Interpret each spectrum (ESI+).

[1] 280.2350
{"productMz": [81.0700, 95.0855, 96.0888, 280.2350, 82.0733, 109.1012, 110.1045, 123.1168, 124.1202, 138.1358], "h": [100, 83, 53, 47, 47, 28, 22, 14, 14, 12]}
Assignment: Probably FA 18:3, C18H30O2, as [M+H]+. What was isolated is the M+1 isotope of that ion. Confidence 0.73. RT = 12.0 min

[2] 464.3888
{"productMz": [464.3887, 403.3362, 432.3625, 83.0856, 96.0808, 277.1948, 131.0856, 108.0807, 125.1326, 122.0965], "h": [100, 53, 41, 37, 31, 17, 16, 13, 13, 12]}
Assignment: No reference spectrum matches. Tentative formulas, best first: C32H50NO+ (96% of fragment height). Under C32H50NO+: assigned ions: 432.3625 C31H46N+, 403.3362 C30H43+, 277.1948 C21H25+, 131.0856 C10H11+, 125.1326 C9H17+, 122.0965 C8H12N+, 108.0807 C7H10N+, 96.0808 C6H10N+, 83.0856 C6H11+. Mass differences fit CH4O to 432.3625. RT = 12.0 min

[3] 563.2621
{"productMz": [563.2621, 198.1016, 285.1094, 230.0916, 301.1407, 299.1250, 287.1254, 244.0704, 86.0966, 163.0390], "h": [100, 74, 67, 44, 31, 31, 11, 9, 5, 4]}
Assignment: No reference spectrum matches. No confident formula. By mass alone: 86.0966 C5H12N+. RT = 12.1 min

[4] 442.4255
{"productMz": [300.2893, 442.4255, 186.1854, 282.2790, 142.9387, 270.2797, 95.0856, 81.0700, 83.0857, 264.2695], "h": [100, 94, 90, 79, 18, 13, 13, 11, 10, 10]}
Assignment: Probably Cer 27:0;O2, C27H55NO3, as [M+H]+. Confidence 0.72. RT = 12.2 min.
Peak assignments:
442.4255: C27H56NO3+ precursor
300.2893: C18H38NO2+
282.2790: C18H36NO+
270.2797: C17H36NO+
186.1854: C11H24NO+
95.0856: C7H11+
83.0857: C6H11+
81.0700: C6H9+

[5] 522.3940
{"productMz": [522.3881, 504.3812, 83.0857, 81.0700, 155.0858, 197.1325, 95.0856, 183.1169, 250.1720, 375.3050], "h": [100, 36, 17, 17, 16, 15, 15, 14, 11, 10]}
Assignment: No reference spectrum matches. Tentative formulas, best first: C27H57NO6P+ (100% of fragment height). Top candidate: [M+H]+ of C27H56NO6P. Under C27H57NO6P+: fragment formulas: 504.3812 C27H55NO5P+, 197.1325 C15H17+, 183.1169 C14H15+, 155.0858 C12H11+, 95.0856 C7H11+, 83.0857 C6H11+, 81.0700 C6H9+. RT = 12.2 min

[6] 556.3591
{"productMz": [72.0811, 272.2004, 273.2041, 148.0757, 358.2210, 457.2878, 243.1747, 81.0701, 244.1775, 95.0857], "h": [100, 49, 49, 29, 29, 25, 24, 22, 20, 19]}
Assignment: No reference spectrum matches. No confident formula. By mass alone: 95.0857 C7H11+, 81.0701 C6H9+, 72.0811 C4H10N+. RT = 12.2 min

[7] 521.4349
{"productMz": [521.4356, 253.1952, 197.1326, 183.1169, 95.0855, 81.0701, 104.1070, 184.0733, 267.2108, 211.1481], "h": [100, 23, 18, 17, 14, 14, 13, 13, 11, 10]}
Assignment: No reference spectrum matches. No confident formula. By mass alone: 104.1070 C5H14NO+, 95.0855 C7H11+, 81.0701 C6H9+. Often a marker: 104.1070 (choline); isomers are possible. RT = 12.2 min

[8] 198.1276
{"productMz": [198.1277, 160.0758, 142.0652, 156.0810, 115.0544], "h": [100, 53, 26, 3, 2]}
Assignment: Composition C14H16N+; not identified further. RT = 12.3 min

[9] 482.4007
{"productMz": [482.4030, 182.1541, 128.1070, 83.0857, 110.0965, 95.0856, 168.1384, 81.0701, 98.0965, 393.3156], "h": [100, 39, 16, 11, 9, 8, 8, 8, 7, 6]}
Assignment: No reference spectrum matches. Tentative formulas, best first: C32H52NO2+ (100% of fragment height). Under C32H52NO2+: main product ions: 393.3156 C28H41O+, 182.1541 C11H20NO+, 168.1384 C10H18NO+, 128.1070 C7H14NO+, 110.0965 C7H12N+, 98.0965 C6H12N+, 95.0856 C7H11+, 83.0857 C6H11+, 81.0701 C6H9+. RT = 12.3 min

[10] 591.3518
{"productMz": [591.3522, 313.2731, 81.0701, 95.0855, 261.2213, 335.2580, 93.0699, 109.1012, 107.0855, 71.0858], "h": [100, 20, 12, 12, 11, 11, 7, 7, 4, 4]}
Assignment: Ion C32H48N4NaO5+, likely [M+Na]+ of C32H48N4O5; structure open. This ion alone may not settle the call. Confidence 0.72. RT = 12.4 min.
Peak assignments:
591.3522: C32H48N4NaO5+ precursor
335.2580: C21H35O3+
313.2731: C19H37O3+
261.2213: C18H29O+
109.1012: C8H13+
107.0855: C8H11+
95.0855: C7H11+
93.0699: C7H9+
81.0701: C6H9+
71.0858: C5H11+

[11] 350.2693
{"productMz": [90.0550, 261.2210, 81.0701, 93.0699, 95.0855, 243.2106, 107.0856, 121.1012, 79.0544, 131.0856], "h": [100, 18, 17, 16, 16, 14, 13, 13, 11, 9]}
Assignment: A weak lead: FA 18:3 amide of alanine, C21H35NO3, [M+H]+. Confidence 0.60. RT = 12.5 min.
Peak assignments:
261.2210: C18H29O+ loss of C3H7NO2
243.2106: C18H27+
131.0856: C10H11+
121.1012: C9H13+
107.0856: C8H11+
95.0855: C7H11+
93.0699: C7H9+
90.0550: C3H8NO2+
81.0701: C6H9+
79.0544: C6H7+

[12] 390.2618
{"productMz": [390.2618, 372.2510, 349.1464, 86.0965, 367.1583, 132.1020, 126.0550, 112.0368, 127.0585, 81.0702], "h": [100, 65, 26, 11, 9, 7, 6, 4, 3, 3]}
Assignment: Best ion formula, uncertain: C21H37NNaO4+. Confidence 0.74. RT = 12.6 min.
Peak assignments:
390.2618: C21H37NNaO4+ precursor
372.2510: C21H35NNaO3+ loss of H2O
132.1020: C6H14NO2+
126.0550: C6H8NO2+
112.0368: C3H7NNaO2+
86.0965: C5H12N+
81.0702: C6H9+

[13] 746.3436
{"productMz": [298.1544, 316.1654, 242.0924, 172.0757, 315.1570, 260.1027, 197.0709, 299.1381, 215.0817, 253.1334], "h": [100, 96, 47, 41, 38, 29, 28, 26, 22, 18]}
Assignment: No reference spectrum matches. Tentative formulas, best first: C44H48N3O8+ (100% of fragment height). RT = 12.6 min

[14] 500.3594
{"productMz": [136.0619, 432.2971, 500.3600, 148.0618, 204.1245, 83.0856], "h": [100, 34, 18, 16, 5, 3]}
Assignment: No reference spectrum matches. Tentative formulas, best first: C28H46N5O3+ (100% of fragment height). Mass differences fit C5H8 to 432.2971. By mass alone: 148.0618 C6H6N5+, 136.0619 C5H6N5+. Often a marker: 136.0619 (protonated adenine); isomers are possible. RT = 12.7 min

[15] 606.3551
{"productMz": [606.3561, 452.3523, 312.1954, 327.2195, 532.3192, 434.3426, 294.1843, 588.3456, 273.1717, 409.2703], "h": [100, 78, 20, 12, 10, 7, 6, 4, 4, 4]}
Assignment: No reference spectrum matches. Tentative formulas, best first: C35H48N3O6+ (96% of fragment height). RT = 12.7 min

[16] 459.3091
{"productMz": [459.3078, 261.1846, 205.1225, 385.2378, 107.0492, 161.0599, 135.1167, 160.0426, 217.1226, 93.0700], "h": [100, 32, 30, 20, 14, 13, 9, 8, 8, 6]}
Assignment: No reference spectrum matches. No confident formula. By mass alone: 135.1167 C10H15+, 107.0492 C7H7O+, 93.0700 C7H9+. RT = 12.7 min

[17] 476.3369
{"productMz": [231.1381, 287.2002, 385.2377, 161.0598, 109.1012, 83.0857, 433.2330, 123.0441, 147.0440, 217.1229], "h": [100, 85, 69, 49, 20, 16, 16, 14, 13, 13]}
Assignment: Best ion formula, uncertain: C28H46NO5+. Confidence 0.57. RT = 12.8 min.
Peak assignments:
287.2002: C19H27O2+
231.1381: C15H19O2+
217.1229: C14H17O2+
161.0598: C10H9O2+
147.0440: C9H7O2+
123.0441: C7H7O2+
109.1012: C8H13+
83.0857: C6H11+

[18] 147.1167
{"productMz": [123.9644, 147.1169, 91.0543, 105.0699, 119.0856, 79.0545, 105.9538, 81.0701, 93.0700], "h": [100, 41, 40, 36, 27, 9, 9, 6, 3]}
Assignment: Best ion formula, uncertain: C11H15+. Confidence 0.89. RT = 12.8 min.
Peak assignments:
147.1169: C11H15+ precursor
119.0856: C9H11+ loss of C2H4
105.0699: C8H9+ loss of C3H6
91.0543: C7H7+ loss of C4H8
81.0701: C6H9+ loss of C5H6
79.0545: C6H7+ loss of C5H8

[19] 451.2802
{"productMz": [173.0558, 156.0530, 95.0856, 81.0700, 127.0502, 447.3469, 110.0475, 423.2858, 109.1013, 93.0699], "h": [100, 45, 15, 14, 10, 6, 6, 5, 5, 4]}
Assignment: Best ion formula, uncertain: C24H39N2O6+. Confidence 0.75. RT = 12.9 min.
Peak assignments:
423.2858: C23H39N2O5+ loss of CO
173.0558: C6H9N2O4+
156.0530: C6H8N2O3+•
127.0502: C5H7N2O2+
109.1013: C8H13+
95.0856: C7H11+
93.0699: C7H9+
81.0700: C6H9+

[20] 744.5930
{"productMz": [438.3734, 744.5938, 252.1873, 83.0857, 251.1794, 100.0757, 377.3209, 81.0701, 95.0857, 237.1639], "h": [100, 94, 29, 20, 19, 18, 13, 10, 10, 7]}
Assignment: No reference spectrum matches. Tentative formulas, best first: C49H78NO4+ (100% of fragment height). Under C49H78NO4+: fragment formulas: 438.3734 C30H48NO+, 377.3209 C28H41+, 251.1794 C19H23+, 237.1639 C18H21+, 95.0857 C7H11+, 83.0857 C6H11+, 81.0701 C6H9+. RT = 13.0 min

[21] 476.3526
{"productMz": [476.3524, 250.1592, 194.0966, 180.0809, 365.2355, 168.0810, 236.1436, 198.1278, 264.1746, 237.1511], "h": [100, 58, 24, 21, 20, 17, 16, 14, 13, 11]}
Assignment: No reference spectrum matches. Tentative formulas, best first: C32H46NO2+ (100% of fragment height). Under C32H46NO2+: peaks explained: 264.1746 C19H22N+, 250.1592 C18H20N+, 236.1436 C17H18N+, 198.1278 C14H16N+, 194.0966 C14H12N+, 180.0809 C13H10N+, 168.0810 C12H10N+. RT = 13.0 min

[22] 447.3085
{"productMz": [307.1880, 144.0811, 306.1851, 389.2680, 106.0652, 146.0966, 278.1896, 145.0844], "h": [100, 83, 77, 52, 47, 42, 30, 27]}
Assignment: Best ion formula, uncertain: C25H44NaO5+. This ion alone may not settle the call. RT = 13.0 min

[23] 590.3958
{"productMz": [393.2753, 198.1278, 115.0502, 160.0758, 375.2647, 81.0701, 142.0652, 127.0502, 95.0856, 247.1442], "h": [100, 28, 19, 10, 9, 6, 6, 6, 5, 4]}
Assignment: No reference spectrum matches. Tentative formulas, best first: C36H52N3O4+ (100% of fragment height). By mass alone: 142.0652 C10H8N+, 127.0502 C5H7N2O2+, 115.0502 C4H7N2O2+, 95.0856 C7H11+, 81.0701 C6H9+. RT = 13.1 min

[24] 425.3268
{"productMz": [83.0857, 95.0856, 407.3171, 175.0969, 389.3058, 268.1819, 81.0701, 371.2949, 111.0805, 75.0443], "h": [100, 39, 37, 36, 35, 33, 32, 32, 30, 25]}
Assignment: Best ion formula, uncertain: C25H45O5+. Confidence 0.76. RT = 13.1 min.
Peak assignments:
407.3171: C25H43O4+ loss of H2O
389.3058: C25H41O3+ loss of 2 H2O
371.2949: C25H39O2+ loss of 3 H2O
175.0969: C8H15O4+
111.0805: C7H11O+
95.0856: C7H11+
83.0857: C6H11+
81.0701: C6H9+
75.0443: C3H7O2+

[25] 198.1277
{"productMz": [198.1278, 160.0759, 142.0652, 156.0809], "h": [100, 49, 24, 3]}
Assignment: Composition C14H16N+; not identified further. RT = 13.2 min

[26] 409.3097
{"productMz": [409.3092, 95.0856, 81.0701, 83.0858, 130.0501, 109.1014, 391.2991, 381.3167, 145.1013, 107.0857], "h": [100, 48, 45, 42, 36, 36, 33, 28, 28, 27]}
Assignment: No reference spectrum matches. No confident formula. Mass differences fit H2O to 391.2991. By mass alone: 145.1013 C11H13+, 130.0501 C5H8NO3+, 109.1014 C8H13+, 107.0857 C8H11+, 95.0856 C7H11+, 83.0858 C6H11+, 81.0701 C6H9+. RT = 13.2 min

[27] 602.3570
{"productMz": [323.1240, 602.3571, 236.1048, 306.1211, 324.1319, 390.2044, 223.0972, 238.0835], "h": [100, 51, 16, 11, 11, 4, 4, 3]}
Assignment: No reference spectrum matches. Tentative formulas, best first: C34H49N3NaO5+ (100% of fragment height). RT = 13.2 min

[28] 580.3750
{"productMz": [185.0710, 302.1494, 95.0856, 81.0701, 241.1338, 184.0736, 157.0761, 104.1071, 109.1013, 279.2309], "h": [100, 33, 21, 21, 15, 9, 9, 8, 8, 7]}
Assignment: Best ion formula, uncertain: C34H50N3O5+. Confidence 0.55. RT = 13.2 min.
Peak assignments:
302.1494: C16H20N3O3+
241.1338: C15H17N2O+
185.0710: C11H9N2O+
157.0761: C10H9N2+
109.1013: C8H13+
104.1071: C5H14NO+
95.0856: C7H11+
81.0701: C6H9+

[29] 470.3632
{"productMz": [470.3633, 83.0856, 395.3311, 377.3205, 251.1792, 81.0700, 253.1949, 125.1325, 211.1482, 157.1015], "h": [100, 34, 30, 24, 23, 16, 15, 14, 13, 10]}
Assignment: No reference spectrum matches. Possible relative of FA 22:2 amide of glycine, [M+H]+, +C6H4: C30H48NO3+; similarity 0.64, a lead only. Tentative formulas, best first: C30H48NO3+ (96% of fragment height). Under C30H48NO3+: assigned ions: 395.3311 C28H43O+, 377.3205 C28H41+, 253.1949 C19H25+, 251.1792 C19H23+, 211.1482 C16H19+, 157.1015 C12H13+, 125.1325 C9H17+, 83.0856 C6H11+, 81.0700 C6H9+. Mass differences fit C2H5NO2 to 395.3311. RT = 13.2 min

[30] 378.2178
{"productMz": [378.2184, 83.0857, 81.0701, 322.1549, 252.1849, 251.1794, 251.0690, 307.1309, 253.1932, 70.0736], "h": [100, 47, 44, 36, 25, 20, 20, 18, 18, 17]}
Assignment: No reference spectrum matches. Tentative formulas, best first: C23H28N3O2+ (76% of fragment height). Top candidate: [M+H]+ of C23H27N3O2. Under C23H28N3O2+: main product ions: 322.1549 C19H20N3O2+, 251.1794 C19H23+, 83.0857 C6H11+, 81.0701 C6H9+. Mass differences fit C4H8 to 322.1549. RT = 13.2 min

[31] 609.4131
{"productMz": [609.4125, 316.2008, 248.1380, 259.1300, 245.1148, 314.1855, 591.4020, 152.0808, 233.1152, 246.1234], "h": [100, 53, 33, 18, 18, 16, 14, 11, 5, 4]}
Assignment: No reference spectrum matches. Tentative formulas, best first: C36H58NaO6+ (98% of fragment height). Top candidate: [M+Na]+ of C36H58O6. Under C36H58NaO6+: peaks explained: 591.4020 C36H56NaO5+, 259.1300 C14H20NaO3+, 245.1148 C13H18NaO3+, 233.1152 C12H18NaO3+. Mass differences fit H2O to 591.4020. RT = 13.3 min

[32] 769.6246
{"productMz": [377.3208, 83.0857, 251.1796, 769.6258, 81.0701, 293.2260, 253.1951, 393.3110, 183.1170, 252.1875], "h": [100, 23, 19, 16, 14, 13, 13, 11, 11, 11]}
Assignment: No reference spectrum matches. No confident formula. By mass alone: 83.0857 C6H11+, 81.0701 C6H9+. RT = 13.3 min

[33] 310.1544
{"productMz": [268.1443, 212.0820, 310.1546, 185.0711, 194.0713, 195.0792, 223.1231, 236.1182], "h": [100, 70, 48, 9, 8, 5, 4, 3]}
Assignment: Ion C18H20N3O2+, likely [M+H]+ of C18H19N3O2; structure open. Confidence 0.73. RT = 13.4 min.
Peak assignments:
310.1546: C18H20N3O2+ precursor
268.1443: C16H18N3O+ loss of C2H2O
212.0820: C12H10N3O+ loss of C6H10O
194.0713: C12H8N3+
185.0711: C11H9N2O+

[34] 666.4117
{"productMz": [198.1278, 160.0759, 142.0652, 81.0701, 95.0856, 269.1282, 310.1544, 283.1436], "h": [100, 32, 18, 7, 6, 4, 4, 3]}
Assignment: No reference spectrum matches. Tentative formulas, best first: C38H56N3O7+ (100% of fragment height). By mass alone: 142.0652 C10H8N+, 95.0856 C7H11+, 81.0701 C6H9+. RT = 13.4 min

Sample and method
Sample origin: Ampelomyces
Instrument: Q Exactive
Preparation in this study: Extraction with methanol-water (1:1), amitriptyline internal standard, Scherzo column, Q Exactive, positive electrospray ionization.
Run details: method: Scherzo column, positive ESI, Q Exactive; extract: methanol-water (1:1); material: fungal Mycelia; time: 24 h
Dataset: Tomato Endophyte Positive Mode
Accession: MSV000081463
